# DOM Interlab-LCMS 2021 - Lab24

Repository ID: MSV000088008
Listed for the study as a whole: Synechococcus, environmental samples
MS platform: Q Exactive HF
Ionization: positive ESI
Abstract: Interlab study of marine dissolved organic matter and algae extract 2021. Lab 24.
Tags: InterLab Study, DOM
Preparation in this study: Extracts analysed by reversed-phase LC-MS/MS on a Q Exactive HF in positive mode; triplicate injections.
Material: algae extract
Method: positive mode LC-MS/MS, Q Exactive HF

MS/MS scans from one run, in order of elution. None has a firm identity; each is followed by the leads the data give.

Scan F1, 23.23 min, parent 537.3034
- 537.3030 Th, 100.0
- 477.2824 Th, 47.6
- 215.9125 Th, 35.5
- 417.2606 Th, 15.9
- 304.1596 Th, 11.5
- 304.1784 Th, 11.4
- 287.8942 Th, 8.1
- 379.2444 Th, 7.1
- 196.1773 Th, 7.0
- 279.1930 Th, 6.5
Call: Best ion formula, uncertain: C27H46NaO9+.

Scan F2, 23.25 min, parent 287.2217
- 219.2110 Th, 100.0
- 237.2216 Th, 97.2
- 111.1169 Th, 78.2 <C8H15+>
- 69.0701 Th, 51.2 <C5H9+>
- 269.2480 Th, 45.9
- 203.1277 Th, 44.1 <C10H19O4+ (loss of C6H12)>
- 135.1171 Th, 43.4 <C10H15+>
- 149.1329 Th, 40.8 <C11H17+>
- 97.1014 Th, 35.9 <C7H13+>
- 83.0857 Th, 34.3 <C6H11+>
Call: Best ion formula, uncertain: C16H31O4+.

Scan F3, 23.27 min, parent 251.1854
- 205.1952 Th, 100.0
- 121.1012 Th, 98.8
- 135.1169 Th, 58.2 <C10H15+>
- 81.0699 Th, 52.5 <C6H9+>
- 95.0857 Th, 52.4 <C7H11+>
- 233.1900 Th, 50.5
- 139.1120 Th, 45.2 <C9H15O+>
- 109.1013 Th, 44.3 <C8H13+>
- 125.0963 Th, 44.0 <C8H13O+>
- 93.0700 Th, 42.0 <C7H9+>
Call: Best ion formula, uncertain: C12H27O5+.

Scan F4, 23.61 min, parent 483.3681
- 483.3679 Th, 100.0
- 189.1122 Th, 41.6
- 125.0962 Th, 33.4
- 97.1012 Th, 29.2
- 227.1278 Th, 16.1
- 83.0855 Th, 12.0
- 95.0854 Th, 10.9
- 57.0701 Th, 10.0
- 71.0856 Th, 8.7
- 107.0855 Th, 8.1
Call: Ranked ion formulas (unconfirmed): C28H51O6+ 0.87. Top candidate: [M+H]+ of C28H50O6. If C28H51O6+: assigned ions: 227.1278 C12H19O4+, 189.1122 C9H17O4+, 125.0962 C8H13O+, 107.0855 C8H11+, 97.1012 C7H13+, 95.0854 C7H11+, 83.0855 C6H11+, 71.0856 C5H11+, 57.0701 C4H9+.

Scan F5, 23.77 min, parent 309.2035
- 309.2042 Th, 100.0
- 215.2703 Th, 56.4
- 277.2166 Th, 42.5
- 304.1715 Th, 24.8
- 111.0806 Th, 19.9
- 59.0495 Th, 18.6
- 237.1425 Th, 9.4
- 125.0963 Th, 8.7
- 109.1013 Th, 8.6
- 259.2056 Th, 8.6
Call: Composition C16H30NaO4+; not identified further. This ion alone may not settle the call.

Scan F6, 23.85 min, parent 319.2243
- 319.2245 Th, 100.0 <C18H32NaO3+ (precursor)>
- 251.2007 Th, 29.2 <C16H27O2+ (loss of C2H5NaO)>
- 205.1952 Th, 17.7 <C15H25+>
- 185.1149 Th, 17.0 <C8H18NaO3+>
- 157.0853 Th, 15.9 <C8H13O3+>
- 175.0966 Th, 14.5
- 121.1013 Th, 13.1
- 233.1902 Th, 12.8 <C16H25O+ (loss of C2H7NaO2)>
- 304.1719 Th, 11.5
- 139.1118 Th, 11.1 <C9H15O+>
Call: C18H32NaO3+; most likely C18H32O3 as [M+Na]+. No structure assigned. This ion alone may not settle the call.

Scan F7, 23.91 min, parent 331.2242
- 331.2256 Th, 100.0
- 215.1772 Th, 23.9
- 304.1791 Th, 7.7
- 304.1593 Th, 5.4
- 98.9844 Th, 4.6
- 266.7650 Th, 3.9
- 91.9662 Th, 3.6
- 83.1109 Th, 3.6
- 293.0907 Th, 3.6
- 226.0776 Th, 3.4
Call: Composition C19H32NaO3+; not identified further. This ion alone may not settle the call.

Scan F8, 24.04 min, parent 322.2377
- 222.1491 Th, 100.0 <C13H20NO2+>
- 304.1740 Th, 28.9
- 322.2378 Th, 22.7 <C19H32NO3+ (precursor)>
- 126.0554 Th, 15.0 <C6H8NO2+>
- 216.0150 Th, 9.8
- 264.7320 Th, 8.4
- 237.2326 Th, 8.2
- 194.1546 Th, 6.9 <C12H20NO+>
- 127.9380 Th, 6.5
- 55.9533 Th, 5.5
Call: C19H32NO3+; most likely C19H31NO3 as [M+H]+. No structure assigned.

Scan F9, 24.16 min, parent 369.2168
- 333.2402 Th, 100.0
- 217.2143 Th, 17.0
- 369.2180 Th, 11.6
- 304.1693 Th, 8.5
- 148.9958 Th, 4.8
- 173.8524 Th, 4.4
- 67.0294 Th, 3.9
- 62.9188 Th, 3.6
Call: Neutral losses: HCl to 333.2402.

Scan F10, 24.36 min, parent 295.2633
- 245.2267 Th, 100.0 <C18H29+ (loss of CH6O2)>
- 263.2372 Th, 83.3 <C18H31O+ (loss of CH4O)>
- 95.0856 Th, 53.2 <C7H11+>
- 69.0700 Th, 44.1 <C5H9+>
- 81.0700 Th, 43.0 <C6H9+>
- 97.1013 Th, 39.5 <C7H13+>
- 133.1014 Th, 38.3 <C10H13+>
- 83.0855 Th, 34.9 <C6H11+>
- 109.1014 Th, 34.4 <C8H13+>
- 161.1327 Th, 31.0 <C12H17+>
Call: A weak lead: FA 18:1;O methyl ester, C19H36O3, [M+H-H2O]+.

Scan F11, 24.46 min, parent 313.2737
- 313.2738 Th, 100.0 <C19H37O3+ (precursor)>
- 95.0857 Th, 16.1 <C7H11+>
- 71.0857 Th, 11.1 <C5H11+>
- 81.0700 Th, 10.0 <C6H9+>
- 85.1013 Th, 9.4 <C6H13+>
- 57.0702 Th, 9.4 <C4H9+>
- 123.1167 Th, 8.5 <C9H15+>
- 109.1014 Th, 8.4 <C8H13+>
- 83.0857 Th, 7.9 <C6H11+>
- 147.1174 Th, 7.3 <C11H15+>
Call: Likely the lipid MG 16:0 (C19H38O4, [M+H-H2O]+).

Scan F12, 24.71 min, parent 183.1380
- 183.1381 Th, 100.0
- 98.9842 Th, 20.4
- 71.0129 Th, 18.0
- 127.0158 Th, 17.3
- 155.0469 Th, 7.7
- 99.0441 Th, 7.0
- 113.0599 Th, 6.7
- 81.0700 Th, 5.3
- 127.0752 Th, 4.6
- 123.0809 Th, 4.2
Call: Best ion formula, uncertain: C11H19O2+. This spectrum alone may not be enough to confirm it.

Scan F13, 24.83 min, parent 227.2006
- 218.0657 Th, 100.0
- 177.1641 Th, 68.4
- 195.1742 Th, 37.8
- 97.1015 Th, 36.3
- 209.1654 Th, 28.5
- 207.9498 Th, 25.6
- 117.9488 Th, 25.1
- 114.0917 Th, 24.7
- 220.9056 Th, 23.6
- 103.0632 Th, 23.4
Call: Best ion formula, uncertain: C14H27O2+. This spectrum alone may not be enough to confirm it.

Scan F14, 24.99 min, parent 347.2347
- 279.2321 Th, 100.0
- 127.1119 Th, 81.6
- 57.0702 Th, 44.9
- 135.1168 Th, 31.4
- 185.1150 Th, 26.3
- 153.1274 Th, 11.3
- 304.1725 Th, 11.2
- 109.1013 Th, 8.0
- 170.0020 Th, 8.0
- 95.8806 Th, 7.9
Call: Small ions: 153.1274 C10H17O+, 135.1168 C10H15+, 127.1119 C8H15O+, 109.1013 C8H13+, 57.0702 C4H9+. Ranked ion formulas (unconfirmed): C18H36O4P+ 0.43.

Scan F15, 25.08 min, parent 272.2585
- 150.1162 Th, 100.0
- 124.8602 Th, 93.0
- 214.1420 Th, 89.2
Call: Composition C16H34NO2+; not identified further.
